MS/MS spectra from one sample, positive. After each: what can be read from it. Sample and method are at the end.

{"Id": 1, "ChargeState": "1+", "PrecursorMz": 334.2015, "mzs": [116.071, 186.076, 232.170, 235.097, 239.091, 253.107, 271.117, 281.101, 299.112, 316.122, 316.157, 316.191, 317.120, 334.201], "intensities": [2.0, 2.3, 2.2, 1.9, 2.3, 3.3, 1.9, 2.9, 4.2, 1.9, 2.4, 3.1, 1.8, 100.0], "assignment": ["C5H10NO2+", "C8H12NO4+", "C15H22NO+", "C13H15O4+ loss of C6H13N", "", "", "", "", "", "", "", "C19H26NO3+ loss of H2O", "", "C19H28NO4+ (precursor)"]}
Call: Best ion formula, uncertain: C19H28NO4+. Estimated probability 0.85. RT = 213 s.
Possible structures for C19H27NO4 [M+H]+ (probability): Drotebanol, COc1ccc2c(c1OC)C13CCN(C)C(C2)C1(O)CCC(O)C3 (0.08); CC(O)C1C(O)=C(C(=O)C2C(C)C=CC3CCCCC32)C(=O)N1C (0.05); none of these (0.87)

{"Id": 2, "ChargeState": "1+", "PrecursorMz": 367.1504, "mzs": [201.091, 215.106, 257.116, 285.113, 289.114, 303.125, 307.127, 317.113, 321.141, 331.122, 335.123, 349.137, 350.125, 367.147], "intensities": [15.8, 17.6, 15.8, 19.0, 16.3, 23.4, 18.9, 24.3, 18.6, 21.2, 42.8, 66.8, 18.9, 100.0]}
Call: Precursor loses NH3 to 350.125, CH4O to 335.123. RT = 215 s

{"Id": 3, "ChargeState": "1+", "PrecursorMz": 371.2277, "mzs": [89.060, 133.086, 177.112, 371.228], "intensities": [100.0, 57.2, 13.5, 4.8], "assignment": ["C4H9O2+", "C6H13O3+", "C8H17O4+", "C16H35O9+ (precursor)"]}
Call: Tentatively Octaethylene glycol, OCCOCCOCCOCCOCCOCCOCCOCCO (C16H34O9, [M+H]+). Estimated probability 0.65. RT = 217 s.
Possible structures for C16H34O9 [M+H]+ (probability): Octaethylene glycol, OCCOCCOCCOCCOCCOCCOCCOCCO (0.65); none of these (0.35)

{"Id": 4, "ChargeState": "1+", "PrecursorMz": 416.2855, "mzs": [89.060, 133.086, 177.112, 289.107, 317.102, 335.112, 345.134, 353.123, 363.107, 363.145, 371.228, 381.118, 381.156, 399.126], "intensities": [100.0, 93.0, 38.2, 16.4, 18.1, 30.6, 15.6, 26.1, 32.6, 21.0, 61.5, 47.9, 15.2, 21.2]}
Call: Best ion formula, uncertain: C18H42NO9+. A better scan would help confirm this. Much of the strong signal is not assigned to this ion. RT = 217 s

{"Id": 5, "ChargeState": "1+", "PrecursorMz": 191.0814, "mzs": [147.055, 173.071, 191.081], "intensities": [67.2, 13.5, 100.0], "assignment": ["C8H7N2O+ loss of C2H4O", "C10H9N2O+ loss of H2O", "C10H11N2O2+ (precursor)"]}
Call: Best ion formula, uncertain: C10H11N2O2+. Estimated probability 0.74. RT = 218 s

{"Id": 6, "ChargeState": "1+", "PrecursorMz": 277.1185, "mzs": [175.088, 217.099, 217.136, 228.102, 231.114, 232.097, 235.108, 242.081, 245.093, 245.129, 259.107, 259.144, 260.091, 277.118], "intensities": [8.4, 13.2, 5.6, 12.3, 45.9, 5.7, 7.3, 4.2, 7.9, 47.3, 23.2, 10.6, 4.7, 100.0], "assignment": ["C10H11N2O+", "", "", "", "C13H15N2O2+ loss of CH2O2", "C13H14NO3+ loss of CH3NO", "C12H15N2O3+ loss of C2H2O", "C14H12NO3+ loss of H2O + NH3", "C13H13N2O3+ loss of CH4O", "", "C14H15N2O3+ loss of H2O", "", "", "C14H17N2O4+ (precursor)"]}
Call: The ion is C14H17N2O4+. Estimated probability 1.00. RT = 219 s

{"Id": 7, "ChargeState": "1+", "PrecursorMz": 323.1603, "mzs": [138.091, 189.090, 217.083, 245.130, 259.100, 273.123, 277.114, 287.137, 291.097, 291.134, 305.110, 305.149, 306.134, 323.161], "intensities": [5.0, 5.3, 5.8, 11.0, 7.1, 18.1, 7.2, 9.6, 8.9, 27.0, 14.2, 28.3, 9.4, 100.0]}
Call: Best ion formula, uncertain: C16H23N2O5+. RT = 222 s

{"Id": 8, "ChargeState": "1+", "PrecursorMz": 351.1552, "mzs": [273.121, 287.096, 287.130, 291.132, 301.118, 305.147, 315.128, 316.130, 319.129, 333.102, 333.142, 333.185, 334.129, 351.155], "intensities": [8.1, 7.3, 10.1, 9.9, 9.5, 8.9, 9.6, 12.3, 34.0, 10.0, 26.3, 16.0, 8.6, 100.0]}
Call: Best ion formula, uncertain: C17H23N2O6+. A better scan would help confirm this. RT = 223 s

{"Id": 9, "ChargeState": "1+", "PrecursorMz": 235.1443, "mzs": [111.044, 119.086, 147.081, 175.074, 175.124, 189.088, 190.086, 190.122, 203.081, 203.118, 217.100, 217.134, 218.104, 235.145], "intensities": [3.0, 2.6, 2.9, 3.0, 4.2, 2.9, 3.1, 2.8, 3.1, 52.8, 10.0, 14.3, 6.3, 100.0], "assignment": ["C6H7O2+", "C9H11+", "C10H11O+ loss of C3H8N2O", "", "C11H15N2+ loss of C2H4O2", "", "C11H12NO2+ loss of C2H7N", "C12H16NO+ loss of CH3NO", "", "C12H15N2O+ loss of CH4O", "", "C13H17N2O+ loss of H2O", "", "C13H19N2O2+ (precursor)"]}
Call: C13H19N2O2+; most likely C13H18N2O2 as [M+H]+. No structure assigned. Estimated probability 0.79. RT = 223 s

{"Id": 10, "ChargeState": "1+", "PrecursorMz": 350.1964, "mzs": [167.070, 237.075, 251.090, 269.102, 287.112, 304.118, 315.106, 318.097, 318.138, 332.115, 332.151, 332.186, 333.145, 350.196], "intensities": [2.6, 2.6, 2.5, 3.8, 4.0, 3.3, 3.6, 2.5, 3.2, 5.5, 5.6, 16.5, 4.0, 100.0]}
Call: Best ion formula, uncertain: C19H28NO5+. A better scan would help confirm this. RT = 225 s

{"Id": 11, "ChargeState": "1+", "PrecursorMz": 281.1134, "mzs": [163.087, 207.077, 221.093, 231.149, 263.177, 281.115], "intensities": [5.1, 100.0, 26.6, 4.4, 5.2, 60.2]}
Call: Precursor loses C2H4O2 to 221.093. Formula candidates: C13H17N2O5+, score 0.92. If right, neutral C13H16N2O5, [M+H]+. Assuming C13H17N2O5+: fragments: 221.093 C11H13N2O3+, 207.077 C10H11N2O3+, 163.087 C9H11N2O+. RT = 225 s

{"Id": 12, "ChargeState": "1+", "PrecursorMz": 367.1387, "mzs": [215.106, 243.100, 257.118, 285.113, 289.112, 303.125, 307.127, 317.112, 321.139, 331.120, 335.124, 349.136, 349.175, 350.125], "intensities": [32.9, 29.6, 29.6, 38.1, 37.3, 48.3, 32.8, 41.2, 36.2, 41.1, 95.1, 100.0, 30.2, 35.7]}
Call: Unassigned. RT = 225 s

{"Id": 13, "ChargeState": "1+", "PrecursorMz": 311.1702, "mzs": [89.060, 117.055, 133.086, 177.091, 233.131, 247.094, 279.098, 279.134, 293.111, 293.150, 294.134], "intensities": [29.8, 100.0, 11.5, 4.4, 4.4, 5.5, 5.5, 5.9, 7.0, 9.4, 7.7], "assignment": ["C4H9O2+", "C5H9O3+", "C6H13O3+", "C11H13O2+", "", "", "", "", "", "", ""]}
Call: Tentatively COC(=O)COCCOCCOCCOCCOCCO or a related isomer (C13H26O8, [M+H]+). Estimated probability 0.51. RT = 227 s.
Possible structures for C13H26O8 [M+H]+ (probability): COC(=O)COCCOCCOCCOCCOCCO (0.21); none of these (0.79)

{"Id": 14, "ChargeState": "1+", "PrecursorMz": 365.1710, "mzs": [273.118, 287.138, 301.112, 305.110, 305.149, 315.134, 319.119, 319.162, 329.140, 333.108, 333.145, 347.118, 347.159, 365.171], "intensities": [3.7, 5.2, 6.5, 2.9, 2.8, 8.2, 4.4, 3.5, 3.6, 5.1, 39.0, 9.7, 23.6, 100.0], "assignment": ["", "", "", "", "C16H21N2O4+ loss of C2H4O2", "C17H19N2O4+ loss of CH6O2", "", "", "", "", "C17H21N2O5+ loss of CH4O", "", "C18H23N2O5+ loss of H2O", "C18H25N2O6+ (precursor)"]}
Call: The ion is C18H25N2O6+. A better scan would help confirm this. Estimated probability 0.96. RT = 227 s

{"Id": 15, "ChargeState": "1+", "PrecursorMz": 328.1967, "mzs": [89.060, 117.055, 133.086, 161.081, 177.112, 311.171], "intensities": [26.8, 100.0, 15.3, 7.6, 5.6, 15.3], "assignment": ["C4H9O2+ (*CCOCCO)", "C5H9O3+", "C6H13O3+ (*CCOCCOCCO)", "C7H13O4+", "C8H17O4+ (*CCOCCOCCOCCO)", "C13H27O8+ loss of NH3"]}
Call: [M+NH4]+ of C13H26O8, probably COC(=O)COCCOCCOCCOCCOCCO. Likely class: Carboxylic acids and derivatives. Estimated probability 0.73. RT = 227 s.
Possible structures for C13H26O8 [M+NH4]+ (probability): COC(=O)COCCOCCOCCOCCOCCO (0.73); none of these (0.27)

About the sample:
Source given for the study: environmental samples
Mass spectrometer: Q Exactive
Study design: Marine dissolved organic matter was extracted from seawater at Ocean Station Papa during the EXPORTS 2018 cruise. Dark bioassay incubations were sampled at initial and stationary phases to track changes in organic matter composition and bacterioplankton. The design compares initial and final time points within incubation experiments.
This injection: extract: PPL solid-phase extraction, methanol eluate; material: seawater dissolved organic matter extract
Data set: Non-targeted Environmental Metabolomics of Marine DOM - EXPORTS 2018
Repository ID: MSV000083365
